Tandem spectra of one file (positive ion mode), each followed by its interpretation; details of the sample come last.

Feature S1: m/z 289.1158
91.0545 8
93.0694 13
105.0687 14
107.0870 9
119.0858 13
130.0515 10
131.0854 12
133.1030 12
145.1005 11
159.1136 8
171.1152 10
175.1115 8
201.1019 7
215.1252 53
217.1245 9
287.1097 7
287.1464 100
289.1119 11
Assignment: Ion formula probably C13H18N2NaO4+. Some main peaks are unassigned, so the spectrum may be mixed. Eluted at 3.3 min.

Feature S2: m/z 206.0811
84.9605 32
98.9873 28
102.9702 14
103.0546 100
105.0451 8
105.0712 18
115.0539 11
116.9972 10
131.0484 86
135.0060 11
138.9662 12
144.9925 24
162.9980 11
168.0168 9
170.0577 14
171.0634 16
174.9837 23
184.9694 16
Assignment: Composition C11H12NO3+; not identified further. Eluted at 3.4 min.

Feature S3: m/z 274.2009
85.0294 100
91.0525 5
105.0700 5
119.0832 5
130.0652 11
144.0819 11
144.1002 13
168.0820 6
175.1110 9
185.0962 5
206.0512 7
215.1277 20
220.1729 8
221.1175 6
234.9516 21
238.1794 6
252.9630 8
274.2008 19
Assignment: Ion formula probably C14H28NO4+. Confidence 0.55. Eluted at 3.4 min.
Annotated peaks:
m/z 85.0294 C4H5O2+
m/z 105.0700 C8H9+
m/z 130.0652 C9H8N+
m/z 144.0819 C10H10N+
m/z 175.1110 C12H15O+ (loss of C2H13NO3)
m/z 215.1277 C11H19O4+ (loss of C3H9N)
m/z 238.1794 C14H24NO2+ (loss of 2 H2O)
m/z 274.2008 precursor

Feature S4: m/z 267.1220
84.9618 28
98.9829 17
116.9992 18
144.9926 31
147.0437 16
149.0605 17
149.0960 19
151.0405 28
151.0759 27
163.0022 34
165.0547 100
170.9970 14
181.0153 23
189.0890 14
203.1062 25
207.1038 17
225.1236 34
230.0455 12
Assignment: Composition C14H19O5+; not identified further. This scan alone may not settle the call. Some main peaks are unassigned, so the spectrum may be mixed. Eluted at 3.9 min.

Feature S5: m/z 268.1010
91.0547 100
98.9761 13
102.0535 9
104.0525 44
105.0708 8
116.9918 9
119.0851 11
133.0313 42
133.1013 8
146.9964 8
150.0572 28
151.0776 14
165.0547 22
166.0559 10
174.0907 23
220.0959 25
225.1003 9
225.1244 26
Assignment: Tentatively N-phenylacetyl-methionine, CSCCC(NC(=O)Cc1ccccc1)C(=O)O or a related isomer (C13H17NO3S, [M+H]+). Likely class: Carboxylic acids and derivatives. Confidence 0.57. Eluted at 3.9 min.
Structure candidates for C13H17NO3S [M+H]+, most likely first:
N-phenylacetyl-methionine, CSCCC(NC(=O)Cc1ccccc1)C(=O)O, p=0.23
other, p=0.77
Annotated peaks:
m/z 91.0547 C7H7+
m/z 104.0525 C4H10NS+
m/z 105.0708 C8H9+
m/z 119.0851 C9H11+
m/z 133.0313 C5H9O2S+
m/z 133.1013 C10H13+
m/z 165.0547 C9H9O3+
m/z 174.0907 C11H12NO+ (loss of C2H6O2S)
m/z 220.0959 C12H14NO3+ (loss of CH4S)

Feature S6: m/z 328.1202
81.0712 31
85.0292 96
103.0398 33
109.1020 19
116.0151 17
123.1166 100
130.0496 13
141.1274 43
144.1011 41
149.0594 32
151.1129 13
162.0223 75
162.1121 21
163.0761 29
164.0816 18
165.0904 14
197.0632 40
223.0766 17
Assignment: Fragments with one fitting formula: 141.1274 C9H17O+, 130.0496 C5H8NO3+, 123.1166 C9H15+, 109.1020 C8H13+, 103.0398 C4H7O3+, 85.0292 C4H5O2+. Eluted at 4.0 min.

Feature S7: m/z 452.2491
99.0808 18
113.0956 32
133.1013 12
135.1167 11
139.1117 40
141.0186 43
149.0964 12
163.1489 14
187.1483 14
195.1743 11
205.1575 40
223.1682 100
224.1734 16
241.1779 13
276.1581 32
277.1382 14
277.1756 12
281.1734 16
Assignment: Likely formula C20H34O10 ([M+NH4]+, ion C20H38NO10+). Confidence 0.92. Eluted at 4.1 min.
Annotated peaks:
m/z 99.0808 C6H11O+
m/z 113.0956 C7H13O+
m/z 133.1013 C10H13+
m/z 135.1167 C10H15+
m/z 139.1117 C9H15O+
m/z 141.0186 C6H5O4+
m/z 149.0964 C10H13O+
m/z 163.1489 C12H19+
m/z 187.1483 C14H19+
m/z 195.1743 C13H23O+

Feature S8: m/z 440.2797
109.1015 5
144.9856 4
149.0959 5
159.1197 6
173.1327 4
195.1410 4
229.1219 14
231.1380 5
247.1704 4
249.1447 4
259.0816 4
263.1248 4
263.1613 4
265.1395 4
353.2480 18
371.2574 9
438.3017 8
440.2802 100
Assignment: Ion formula probably C27H38NO4+. Confidence 0.57. Eluted at 4.2 min.
Annotated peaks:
m/z 109.1015 C8H13+
m/z 149.0959 C10H13O+
m/z 173.1327 C13H17+
m/z 229.1219 C15H17O2+
m/z 231.1380 C15H19O2+
m/z 247.1704 C16H23O2+
m/z 353.2480 C24H33O2+ (loss of C3H5NO2)
m/z 371.2574 C24H35O3+ (loss of C3H3NO)
m/z 440.2802 precursor

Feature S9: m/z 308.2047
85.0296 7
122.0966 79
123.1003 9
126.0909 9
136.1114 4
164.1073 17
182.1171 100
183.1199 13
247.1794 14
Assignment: Fragments with one fitting formula: 164.1073 C10H14NO+, 122.0966 C8H12N+. Eluted at 4.3 min.

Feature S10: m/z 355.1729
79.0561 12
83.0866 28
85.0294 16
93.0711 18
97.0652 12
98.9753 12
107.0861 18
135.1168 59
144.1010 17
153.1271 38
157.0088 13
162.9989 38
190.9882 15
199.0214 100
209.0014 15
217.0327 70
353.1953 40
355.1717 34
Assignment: Tentatively CC1CCC(C(C)C)C(OC2OC(C(=O)O)C(O)C(O)C2O)C1 or a related isomer (C16H28O7, [M+Na]+). This scan alone may not settle the call. Confidence 0.51. Eluted at 4.5 min.
Structure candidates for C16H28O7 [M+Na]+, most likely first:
CC1CCC(C(C)C)C(OC2OC(C(=O)O)C(O)C(O)C2O)C1, p=0.51
other, p=0.49
Annotated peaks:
m/z 85.0294 C4H5O2+
m/z 97.0652 C6H9O+
m/z 107.0861 C8H11+
m/z 135.1168 C10H15+
m/z 153.1271 C10H17O+
m/z 199.0214 C6H8NaO6+
m/z 217.0327 C6H10NaO7+
m/z 355.1717 precursor

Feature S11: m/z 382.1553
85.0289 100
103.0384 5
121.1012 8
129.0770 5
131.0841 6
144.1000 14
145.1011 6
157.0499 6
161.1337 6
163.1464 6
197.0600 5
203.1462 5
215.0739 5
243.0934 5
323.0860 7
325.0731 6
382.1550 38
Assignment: Fragments with one fitting formula: 121.1012 C9H13+, 85.0289 C4H5O2+. Eluted at 4.6 min.

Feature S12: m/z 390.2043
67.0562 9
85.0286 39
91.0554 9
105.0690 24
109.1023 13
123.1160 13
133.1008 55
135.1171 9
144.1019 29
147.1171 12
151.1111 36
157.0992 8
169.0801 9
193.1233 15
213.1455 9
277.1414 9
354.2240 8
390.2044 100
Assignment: Fragments with one fitting formula: 147.1171 C11H15+, 135.1171 C10H15+, 133.1008 C10H13+, 85.0286 C4H5O2+. Eluted at 4.7 min.

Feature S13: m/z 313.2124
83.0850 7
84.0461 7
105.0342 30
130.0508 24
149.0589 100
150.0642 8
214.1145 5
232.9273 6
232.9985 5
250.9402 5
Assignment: Tentatively the lipid FA 11:1 amide of glutamine (C16H28N2O4, [M+H]+). This scan alone may not settle the call. Confidence 0.56. Eluted at 4.8 min.
Annotated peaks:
m/z 83.0850 C6H11+
m/z 105.0342 C7H5O+
m/z 130.0508 C5H8NO3+
m/z 149.0589 C9H9O2+

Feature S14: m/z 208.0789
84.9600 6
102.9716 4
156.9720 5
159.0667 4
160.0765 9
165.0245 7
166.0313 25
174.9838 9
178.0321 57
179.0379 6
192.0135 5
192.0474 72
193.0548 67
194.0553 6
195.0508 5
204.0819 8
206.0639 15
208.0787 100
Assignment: Ion formula probably C11H14NOS+. The call may need more than this one scan. Confidence 0.84. Eluted at 4.9 min.
Annotated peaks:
m/z 160.0765 C10H10NO+ (loss of CH4S)
m/z 166.0313 C8H8NOS+ (loss of C3H6)
m/z 178.0321 C9H8NOS+ (loss of C2H6)
m/z 192.0474 C10H10NOS+ (loss of CH4)
m/z 193.0548 C10H11NOS+•
m/z 208.0787 precursor

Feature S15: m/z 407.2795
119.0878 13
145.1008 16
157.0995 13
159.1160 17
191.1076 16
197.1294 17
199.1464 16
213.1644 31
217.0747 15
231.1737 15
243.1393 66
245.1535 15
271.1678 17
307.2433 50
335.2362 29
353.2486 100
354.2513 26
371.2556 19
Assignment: [M+H]+ of C24H38O5; best candidate, uncertain: 3-alpha-7-beta-12-keto, CC(CCC(=O)O)C1CCC2C3C(O)CC4CC(O)CCC4(C)C3CC(=O)C12C. Likely class: Steroids and steroid derivatives. This scan alone may not settle the call. Confidence 0.62. Eluted at 4.9 min.
Structure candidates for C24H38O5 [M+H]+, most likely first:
3-alpha-7-beta-12-keto, CC(CCC(=O)O)C1CCC2C3C(O)CC4CC(O)CCC4(C)C3CC(=O)C12C, p=0.62
CC(CCC(=O)O)C1CC(=O)C2C3CCC4CC(O)CCC4(C)C3CC(O)C12C, p=0.05
other, p=0.33
Annotated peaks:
m/z 145.1008 C11H13+
m/z 159.1160 C12H15+
m/z 191.1076 C12H15O2+
m/z 213.1644 C16H21+
m/z 231.1737 C16H23O+
m/z 245.1535 C16H21O2+
m/z 307.2433 C23H31+
m/z 335.2362 C24H31O+ (loss of H8O4)
m/z 353.2486 C24H33O2+ (loss of 3 H2O)

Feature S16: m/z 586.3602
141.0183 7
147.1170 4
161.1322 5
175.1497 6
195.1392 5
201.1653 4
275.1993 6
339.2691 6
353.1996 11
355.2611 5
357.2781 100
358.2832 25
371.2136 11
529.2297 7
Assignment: Ion formula probably C30H52NO10+. The call may need more than this one scan. Confidence 0.64. Eluted at 5.2 min.
Structure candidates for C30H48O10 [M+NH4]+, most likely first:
hyodeoxycholate 6-O-(beta-glucuronate), CC(CCC(=O)O)C1CCC2C3CC(OC4OC(C(=O)O)C(O)C(O)C4O)C4CC(O)CCC4(C)C3CCC12C, p=0.05
CC(CCC(=O)O)C1CCC2C3C(O)CC4CC(OC5OC(C(=O)O)C(O)C(O)C5O)CCC4(C)C3CCC12C, p=0.05
chenodeoxycholoyl-24-O-(beta-glucuronate), CC(CCC(=O)OC1OC(C(=O)O)C(O)C(O)C1O)C1CCC2C3C(O)CC4CC(O)CCC4(C)C3CCC12C, p=0.03
other, p=0.87
Annotated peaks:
m/z 141.0183 C6H5O4+
m/z 147.1170 C11H15+
m/z 161.1322 C12H17+
m/z 357.2781 C24H37O2+

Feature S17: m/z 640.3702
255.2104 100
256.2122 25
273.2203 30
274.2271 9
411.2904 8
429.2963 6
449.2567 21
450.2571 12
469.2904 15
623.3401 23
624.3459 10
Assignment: Likely formula C33H50O11 ([M+NH4]+, ion C33H54NO11+). Confidence 0.82. Eluted at 5.7 min.
Structure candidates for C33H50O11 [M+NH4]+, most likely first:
CC1C2C(CC3C4CCC5CC(OC6OC(C(=O)O)C(O)C(O)C6O)CCC5(C)C4CCC32C)OC12CCC(C(=O)O)CO2 (in silico), p=0.15
other, p=0.85
Annotated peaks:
m/z 255.2104 C19H27+
m/z 273.2203 C19H29O+
m/z 411.2904 C27H39O3+
m/z 623.3401 C33H51O11+ (loss of NH3)

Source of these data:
Species: Homo sapiens
MS platform: impact
Preparation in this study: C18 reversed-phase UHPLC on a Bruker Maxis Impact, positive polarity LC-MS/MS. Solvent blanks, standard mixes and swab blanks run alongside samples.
Clinical group: non-type 1 diabetes
Method: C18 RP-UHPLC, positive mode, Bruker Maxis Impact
Material: Urine
Project: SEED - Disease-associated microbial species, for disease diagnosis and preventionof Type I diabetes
